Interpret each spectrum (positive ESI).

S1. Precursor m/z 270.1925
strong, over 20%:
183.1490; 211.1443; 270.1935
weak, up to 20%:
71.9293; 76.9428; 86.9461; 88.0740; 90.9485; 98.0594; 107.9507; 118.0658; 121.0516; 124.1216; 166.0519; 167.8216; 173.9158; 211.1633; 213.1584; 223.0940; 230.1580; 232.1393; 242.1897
Tentative composition C12H24N5O2+. This scan alone may not settle the call. Estimated probability 0.71. Retention 141 s.
Assigned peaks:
  98.0594 C5H8NO+
  118.0658 C8H8N+
  121.0516 C5H5N4+
  183.1490 C10H19N2O+
  211.1443 C11H19N2O2+
  270.1935 C12H24N5O2+ (precursor)
Chance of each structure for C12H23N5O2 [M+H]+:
  cyclo(L-Leu-Arg), CC(C)CC1NC(=O)C(CCCNC(=N)N)NC1=O, p=0.29
  not listed, p=0.71

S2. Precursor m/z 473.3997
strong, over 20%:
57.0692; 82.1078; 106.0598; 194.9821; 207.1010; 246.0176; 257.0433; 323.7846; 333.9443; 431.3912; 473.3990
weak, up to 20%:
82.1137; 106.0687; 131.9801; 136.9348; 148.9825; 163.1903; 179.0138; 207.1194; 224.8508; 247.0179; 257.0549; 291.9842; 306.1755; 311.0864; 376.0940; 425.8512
Ion C31H53O3+, likely [M+H]+ of C31H52O3; structure open. Much of the strong signal is not assigned to this ion. Retention 10 s.

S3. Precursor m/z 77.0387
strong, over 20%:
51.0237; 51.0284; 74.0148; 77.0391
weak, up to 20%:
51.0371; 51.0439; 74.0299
Tentative composition C6H5+. This scan alone may not settle the call. Estimated probability 0.87. Retention 88 s.
Assigned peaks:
  51.0237 C4H3+
  77.0391 C6H5+ (precursor)

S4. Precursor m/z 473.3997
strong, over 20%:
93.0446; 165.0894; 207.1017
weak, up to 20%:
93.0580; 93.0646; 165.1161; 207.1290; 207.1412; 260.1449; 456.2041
[M+H]+ of C31H52O3: alpha-TOCHOPHERYL ACETATE, CC(=O)Oc1c(C)c(C)c2c(c1C)CCC(C)(CCCC(C)CCCC(C)CCCC(C)C)O2, or an isomer much like it. Retention 72 s.

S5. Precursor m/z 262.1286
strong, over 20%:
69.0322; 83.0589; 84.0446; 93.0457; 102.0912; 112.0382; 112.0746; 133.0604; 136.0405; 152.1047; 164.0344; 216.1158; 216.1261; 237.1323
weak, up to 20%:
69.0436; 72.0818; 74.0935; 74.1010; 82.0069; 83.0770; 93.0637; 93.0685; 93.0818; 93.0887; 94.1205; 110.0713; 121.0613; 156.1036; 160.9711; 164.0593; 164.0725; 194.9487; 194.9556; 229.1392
Tentative composition C11H20NO6+. This scan alone may not settle the call. Retention 48 s.

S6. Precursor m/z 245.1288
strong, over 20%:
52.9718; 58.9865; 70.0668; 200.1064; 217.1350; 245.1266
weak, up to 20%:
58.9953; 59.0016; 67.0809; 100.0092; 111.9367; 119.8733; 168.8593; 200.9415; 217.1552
Tentative composition C14H17N2O2+. This scan alone may not settle the call. Retention 152 s.

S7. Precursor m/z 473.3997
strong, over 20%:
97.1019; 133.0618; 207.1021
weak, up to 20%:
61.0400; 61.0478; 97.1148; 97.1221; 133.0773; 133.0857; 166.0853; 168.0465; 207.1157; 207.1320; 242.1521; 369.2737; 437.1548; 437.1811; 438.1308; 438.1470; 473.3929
[M+H]+ of C31H52O3; a weak lead is alpha-TOCHOPHERYL ACETATE, CC(=O)Oc1c(C)c(C)c2c(c1C)CCC(C)(CCCC(C)CCCC(C)CCCC(C)C)O2 or something close to it. Likely class: Prenol lipids. Estimated probability 0.54. Retention 171 s.
Assigned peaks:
  97.1019 C7H13+
  207.1021 C12H15O3+
  207.1157 C16H15+
  473.3929 C31H53O3+ (precursor)
Chance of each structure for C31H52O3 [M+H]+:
  alpha-TOCHOPHERYL ACETATE, CC(=O)Oc1c(C)c(C)c2c(c1C)CCC(C)(CCCC(C)CCCC(C)CCCC(C)C)O2, p=0.54
  not listed, p=0.46

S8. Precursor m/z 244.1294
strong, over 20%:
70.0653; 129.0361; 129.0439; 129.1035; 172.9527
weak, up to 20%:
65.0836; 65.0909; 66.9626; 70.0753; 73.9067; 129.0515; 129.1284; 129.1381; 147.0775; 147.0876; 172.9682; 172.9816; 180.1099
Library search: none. No confident formula. Retention 172 s.

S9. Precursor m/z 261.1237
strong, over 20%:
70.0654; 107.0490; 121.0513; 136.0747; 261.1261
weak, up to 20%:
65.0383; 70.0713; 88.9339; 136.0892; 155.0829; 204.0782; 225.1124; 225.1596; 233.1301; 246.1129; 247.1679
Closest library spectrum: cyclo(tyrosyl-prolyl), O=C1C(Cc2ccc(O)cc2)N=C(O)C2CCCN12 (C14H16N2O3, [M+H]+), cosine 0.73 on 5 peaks; too weak to name it. Candidate ion formulas, none certain: C14H17N2O3+ (score 0.85, explains 58%). Top candidate: [M+H]+ of C14H16N2O3. Under C14H17N2O3+: assigned ions: 136.0747 C8H10NO+, 107.0490 C7H7O+, 70.0654 C4H8N+, 65.0383 C5H5+. Retention 195 s.

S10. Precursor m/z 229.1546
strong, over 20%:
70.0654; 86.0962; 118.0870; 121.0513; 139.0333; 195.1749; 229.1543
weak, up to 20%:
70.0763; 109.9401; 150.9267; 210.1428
Ion C11H21N2O3+, likely [M+H]+ of C11H20N2O3; structure open. Likely class: Carboxylic acids and derivatives. Estimated probability 0.81. Retention 115 s.
Assigned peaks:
  70.0654 C4H8N+
  86.0962 C5H12N+
  118.0870 C5H12NO2+
  121.0513 C7H7NO+•
  229.1543 C11H21N2O3+ (precursor)
Chance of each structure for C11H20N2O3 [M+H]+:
  Pro-ile, CCC(C)C(NC(=O)C1CCCN1)C(=O)O, p=0.44
  not listed, p=0.56

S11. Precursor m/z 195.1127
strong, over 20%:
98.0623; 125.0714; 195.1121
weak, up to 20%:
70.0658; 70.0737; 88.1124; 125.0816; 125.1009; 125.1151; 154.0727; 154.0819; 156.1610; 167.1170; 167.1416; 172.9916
The ion is C10H15N2O2+. This scan alone may not settle the call. Estimated probability 0.98. Retention 64 s.
Assigned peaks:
  70.0658 C4H8N+
  125.0714 C6H9N2O+
  154.0727 C7H10N2O2+•
  167.1170 C9H15N2O+
  195.1121 C10H15N2O2+ (precursor)
Chance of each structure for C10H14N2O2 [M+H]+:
  O=C1C2CCCN2C(=O)C2CCCN12, p=0.41
  C=CCC1NC(=O)C2CCCN2C1=O, p=0.08
  3,6-bis(prop-2-enyl)piperazine-2,5-dione, C=CCC1NC(=O)C(CC=C)NC1=O, p=0.03
  not listed, p=0.48

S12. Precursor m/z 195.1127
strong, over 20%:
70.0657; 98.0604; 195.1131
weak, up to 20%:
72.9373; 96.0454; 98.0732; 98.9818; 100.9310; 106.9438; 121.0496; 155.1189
[M+H]+ of C10H14N2O2; a weak lead is O=C1C2CCCN2C(=O)C2CCCN12 or something close to it. Estimated probability 0.60. Retention 133 s.
Assigned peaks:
  70.0657 C4H8N+
  98.0604 C5H8NO+
  195.1131 C10H15N2O2+ (precursor)
Chance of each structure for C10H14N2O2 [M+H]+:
  O=C1C2CCCN2C(=O)C2CCCN12, p=0.60
  6-(3-methyl-5-oxo-2H-pyrrol-1-yl)piperidin-2-one, CC1=CC(=O)N(C2CCCC(=O)N2)C1, p=0.05
  4-methyl-1-(4-methyl-5-oxopyrrolidin-2-yl)-2H-pyrrol-5-one, CC1=CCN(C2CC(C)C(=O)N2)C1=O, p=0.03
  not listed, p=0.32

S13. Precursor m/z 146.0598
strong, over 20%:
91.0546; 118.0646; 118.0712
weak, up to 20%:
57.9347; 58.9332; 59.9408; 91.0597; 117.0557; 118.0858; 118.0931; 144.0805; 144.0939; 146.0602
The ion is C9H8NO+. This scan alone may not settle the call. Estimated probability 0.98. Retention 166 s.
Assigned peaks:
  91.0546 C7H7+
  118.0646 C8H8N+
  146.0602 C9H8NO+ (precursor)

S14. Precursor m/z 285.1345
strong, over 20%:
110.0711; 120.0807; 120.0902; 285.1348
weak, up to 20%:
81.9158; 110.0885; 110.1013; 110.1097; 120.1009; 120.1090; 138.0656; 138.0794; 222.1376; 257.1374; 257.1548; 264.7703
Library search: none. Candidate ion formulas, none certain: C15H17N4O2+ (score 0.35, explains 54%). Retention 149 s.

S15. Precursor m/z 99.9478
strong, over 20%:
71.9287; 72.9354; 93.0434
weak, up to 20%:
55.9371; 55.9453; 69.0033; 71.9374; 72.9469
Reads as inorganic or metal-containing ion. Estimated probability 0.80. Retention 34 s.

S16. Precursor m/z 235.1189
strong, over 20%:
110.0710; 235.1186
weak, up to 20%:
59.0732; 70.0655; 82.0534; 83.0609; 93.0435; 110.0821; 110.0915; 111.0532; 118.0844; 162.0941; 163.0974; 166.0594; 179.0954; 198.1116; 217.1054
[M+H]+ of C11H14N4O2; best candidate, uncertain: Cyclo(his-pro), O=C1C(Cc2cnc[nH]2)N=C(O)C2CCCN12. Likely class: Carboxylic acids and derivatives. Estimated probability 0.62. Retention 42 s.
Assigned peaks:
  70.0655 C4H8N+
  83.0609 C4H7N2+
  110.0710 C5H8N3+
  163.0974 C8H11N4+
  235.1186 C11H15N4O2+ (precursor)
Chance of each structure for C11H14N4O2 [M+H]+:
  Cyclo(his-pro), O=C1C(Cc2cnc[nH]2)N=C(O)C2CCCN12, p=0.62
  not listed, p=0.38

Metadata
Source: Bacillus subtilis
MS platform: 6545 Q-TOF LC/MS
Preparation in this study: Culture extracts analysed by LC-MS/MS on an Agilent 6545 Q-TOF.
Strain: NCIB 3610
Title: Bacillus subtilis 3610 TTC induction preliminary results v1
Keywords: Bacillus, Tetrazolium salt, Antagonism, Antimicrobial induction
